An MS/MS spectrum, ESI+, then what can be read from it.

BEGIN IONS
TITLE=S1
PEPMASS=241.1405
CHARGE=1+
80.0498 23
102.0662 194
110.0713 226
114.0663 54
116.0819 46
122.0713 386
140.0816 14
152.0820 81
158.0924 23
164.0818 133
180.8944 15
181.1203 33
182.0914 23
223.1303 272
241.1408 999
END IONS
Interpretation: Best ion formula, uncertain: C9H17N6O2+. It comes off at 0.6 min.
Structure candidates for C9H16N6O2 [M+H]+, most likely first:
  45% NCCC(=O)NC(Cc1cnc[nH]1)C(=O)NN
  4% decarbamoyloxysaxitoxin, CC1N=C(N)N2CCC(O)(O)C23NC(N)=NC13
  51% none of these
Annotated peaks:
  80.0498: C5H6N+
  102.0662: C3H8N3O+
  110.0713: C5H8N3+
  114.0663: C4H8N3O+
  116.0819: C4H10N3O+
  122.0713: C6H8N3+
  152.0820: C7H10N3O+
  158.0924: C6H12N3O2+
  164.0818: C8H10N3O+
  181.1203: C7H13N6+
  223.1303: C9H15N6O+
  241.1408: C9H17N6O2+ precursor

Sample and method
Source given for the study: environmental samples
MS platform: Q Exactive
This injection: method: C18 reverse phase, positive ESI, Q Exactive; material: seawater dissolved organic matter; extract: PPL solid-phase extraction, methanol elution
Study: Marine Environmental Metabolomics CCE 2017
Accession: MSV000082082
